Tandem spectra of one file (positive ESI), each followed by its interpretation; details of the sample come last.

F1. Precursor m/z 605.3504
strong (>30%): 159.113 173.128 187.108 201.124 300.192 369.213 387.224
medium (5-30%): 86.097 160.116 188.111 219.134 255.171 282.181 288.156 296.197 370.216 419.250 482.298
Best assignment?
[M+H]+ of C26H48N6O10; a weak lead is CC(C)CC(NC(=O)C(CO)NC(=O)C(CC(C)C)NC(=O)C(NC(=O)C(N)CO)C(C)C)C(=O)NC(CO)C(=O)O or something close to it. (p = 0.51). RT 3.7 min.
Candidates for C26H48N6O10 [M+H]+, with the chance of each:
- CC(C)CC(NC(=O)C(CO)NC(=O)C(CC(C)C)NC(=O)C(NC(=O)C(N)CO)C(C)C)C(=O)NC(CO)C(=O)O (18%)
- something else (82%)
Assigned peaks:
- 419.250 C18H35N4O7+ (C8H14N2O3 lost)
- 300.192 C14H26N3O4+
- 296.197 C15H26N3O3+
- 282.181 C14H24N3O3+
- 255.171 C13H23N2O3+
- 201.124 C9H17N2O3+
- 187.108 C8H15N2O3+
- 173.128 C8H17N2O2+
- 159.113 C7H15N2O2+
- 86.097 C5H12N+

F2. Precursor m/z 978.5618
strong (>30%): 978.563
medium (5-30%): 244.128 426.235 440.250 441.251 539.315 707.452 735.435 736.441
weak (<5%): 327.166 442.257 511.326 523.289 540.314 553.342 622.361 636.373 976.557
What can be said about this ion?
Best ion formula, uncertain: C45H76N11O13+. (p = 0.55). RT 3.8 min.

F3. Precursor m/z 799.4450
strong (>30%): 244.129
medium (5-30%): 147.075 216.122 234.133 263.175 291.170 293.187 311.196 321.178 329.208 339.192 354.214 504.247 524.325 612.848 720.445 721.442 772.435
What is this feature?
Neutral losses: HCN to 772.435. Fragments with one fitting formula: 147.075 C5H11N2O3+. Formula: undetermined. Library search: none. RT 3.8 min.

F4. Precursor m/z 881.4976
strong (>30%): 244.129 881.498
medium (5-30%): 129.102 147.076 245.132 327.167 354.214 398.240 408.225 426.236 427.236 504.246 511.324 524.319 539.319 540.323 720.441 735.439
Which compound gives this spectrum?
Neutral losses: C6H10O4 to 735.439. Fragments with one fitting formula: 147.076 C5H11N2O3+, 129.102 C6H13N2O+. Formula: undetermined. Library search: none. RT 3.8 min.

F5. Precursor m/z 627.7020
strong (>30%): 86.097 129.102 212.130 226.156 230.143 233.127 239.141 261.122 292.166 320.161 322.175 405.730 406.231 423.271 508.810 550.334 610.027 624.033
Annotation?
Fragments with one fitting formula: 86.097 C5H12N+. Formula: undetermined. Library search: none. RT 3.9 min.

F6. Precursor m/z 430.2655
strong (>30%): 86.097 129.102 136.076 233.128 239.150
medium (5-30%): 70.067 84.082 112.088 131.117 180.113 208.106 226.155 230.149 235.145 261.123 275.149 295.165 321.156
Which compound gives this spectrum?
Fragments with one fitting formula: 136.076 C8H10NO+, 86.097 C5H12N+. Formula: undetermined. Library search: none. RT 3.9 min.

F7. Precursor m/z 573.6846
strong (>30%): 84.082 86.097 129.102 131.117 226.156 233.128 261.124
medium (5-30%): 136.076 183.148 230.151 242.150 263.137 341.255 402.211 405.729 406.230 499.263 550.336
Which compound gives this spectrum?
Fragments with one fitting formula: 136.076 C8H10NO+, 129.102 C6H13N2O+, 86.097 C5H12N+, 84.082 C5H10N+. Formula: undetermined. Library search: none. RT 3.9 min.

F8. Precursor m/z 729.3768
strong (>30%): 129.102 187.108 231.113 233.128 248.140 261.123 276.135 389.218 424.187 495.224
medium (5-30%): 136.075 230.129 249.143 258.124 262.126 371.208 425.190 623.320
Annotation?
Formula: undetermined. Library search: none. RT 4.1 min.

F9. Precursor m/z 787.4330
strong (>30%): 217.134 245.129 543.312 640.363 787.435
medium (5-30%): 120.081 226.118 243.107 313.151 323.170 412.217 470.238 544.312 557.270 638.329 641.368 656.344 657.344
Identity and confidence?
[M+H]+ of C38H58N8O10; a weak lead is CC(C)CC(NC(=O)C(NC(=O)C(CO)NC(=O)C(CCC(N)=O)NC(=O)C1CCCN1C(=O)C1CCCN1C(=O)C(N)Cc1ccccc1)C(C)C)C(=O)O or something close to it. (p = 0.56). RT 4.1 min.
Candidates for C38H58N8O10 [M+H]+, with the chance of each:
- CC(C)CC(NC(=O)C(NC(=O)C(CO)NC(=O)C(CCC(N)=O)NC(=O)C1CCCN1C(=O)C1CCCN1C(=O)C(N)Cc1ccccc1)C(C)C)C(=O)O (56%)
- something else (44%)
Assigned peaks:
- 787.435 precursor
- 657.344 C32H47N7O8+•
- 245.129 C14H17N2O2+
- 243.107 C8H19O8+
- 226.118 C10H16N3O3+
- 217.134 C13H17N2O+
- 120.081 C8H10N+

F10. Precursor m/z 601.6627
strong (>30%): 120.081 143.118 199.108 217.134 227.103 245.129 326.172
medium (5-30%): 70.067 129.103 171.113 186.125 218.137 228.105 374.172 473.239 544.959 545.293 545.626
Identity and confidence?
Fragments with one fitting formula: 143.118 C7H15N2O+, 129.103 C6H13N2O+, 120.081 C8H10N+. Formula: undetermined. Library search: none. RT 4.2 min.

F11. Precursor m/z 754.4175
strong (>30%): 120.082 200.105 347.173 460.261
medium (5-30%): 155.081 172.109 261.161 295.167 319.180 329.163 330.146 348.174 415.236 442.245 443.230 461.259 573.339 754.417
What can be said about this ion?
Formula: undetermined. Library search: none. RT 4.4 min.

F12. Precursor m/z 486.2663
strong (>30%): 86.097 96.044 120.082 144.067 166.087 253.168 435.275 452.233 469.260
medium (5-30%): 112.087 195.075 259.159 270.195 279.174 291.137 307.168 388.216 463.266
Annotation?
Fragments with one fitting formula: 120.082 C8H10N+, 86.097 C5H12N+. Formula: undetermined. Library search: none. RT 4.4 min.

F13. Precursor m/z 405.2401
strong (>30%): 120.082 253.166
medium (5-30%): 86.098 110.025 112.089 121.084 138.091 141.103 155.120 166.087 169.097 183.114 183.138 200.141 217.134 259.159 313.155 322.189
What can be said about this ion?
Fragments with one fitting formula: 141.103 C7H13N2O+, 120.082 C8H10N+. Formula: undetermined. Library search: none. RT 4.5 min.

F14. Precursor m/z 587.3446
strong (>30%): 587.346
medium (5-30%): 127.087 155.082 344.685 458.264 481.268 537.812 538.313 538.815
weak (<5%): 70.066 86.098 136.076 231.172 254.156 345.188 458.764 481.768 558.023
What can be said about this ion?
Fragments with one fitting formula: 136.076 C8H10NO+, 127.087 C6H11N2O+. Formula: undetermined. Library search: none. RT 4.5 min.

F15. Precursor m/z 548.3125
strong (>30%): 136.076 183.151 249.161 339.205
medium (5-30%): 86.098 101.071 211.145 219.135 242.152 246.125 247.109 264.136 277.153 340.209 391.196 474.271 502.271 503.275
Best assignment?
Neutral losses: C2H6O to 502.271. Fragments with one fitting formula: 136.076 C8H10NO+, 101.071 C4H9N2O+. Formula: undetermined. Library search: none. RT 4.6 min.

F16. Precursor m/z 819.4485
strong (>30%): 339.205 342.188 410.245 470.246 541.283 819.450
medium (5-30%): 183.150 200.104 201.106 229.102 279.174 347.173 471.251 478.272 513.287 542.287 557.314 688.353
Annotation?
Formula: undetermined. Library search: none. RT 4.6 min.

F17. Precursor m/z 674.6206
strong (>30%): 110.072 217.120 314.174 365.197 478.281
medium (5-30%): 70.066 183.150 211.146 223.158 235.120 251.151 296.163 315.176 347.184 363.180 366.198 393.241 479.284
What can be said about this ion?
Candidate ion formulas, none certain: C42H80N3O3+ (score 0.43, explains 61%). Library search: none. RT 4.7 min.

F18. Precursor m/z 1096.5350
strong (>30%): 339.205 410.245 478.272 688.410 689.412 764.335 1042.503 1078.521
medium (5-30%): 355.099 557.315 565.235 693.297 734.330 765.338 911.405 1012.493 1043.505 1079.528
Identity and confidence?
Neutral losses: H2O to 1078.521, 3 H2O to 1042.503. Formula: undetermined. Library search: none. RT 4.7 min.

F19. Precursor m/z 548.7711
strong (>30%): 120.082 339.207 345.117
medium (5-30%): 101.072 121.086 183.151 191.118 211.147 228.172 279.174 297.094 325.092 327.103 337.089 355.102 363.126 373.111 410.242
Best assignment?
Fragments with one fitting formula: 101.072 C4H9N2O+. Formula: undetermined. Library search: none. RT 4.7 min.

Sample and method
Source given for the study: food metagenome
Acquired on: maXis
Preparation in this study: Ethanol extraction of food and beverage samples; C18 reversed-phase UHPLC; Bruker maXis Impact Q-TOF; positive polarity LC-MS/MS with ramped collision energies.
Extract: ethanol
Material: food and beverage
Method: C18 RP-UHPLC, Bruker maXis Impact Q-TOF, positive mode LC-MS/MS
Title: Global Foodomics dataset 3500
MassIVE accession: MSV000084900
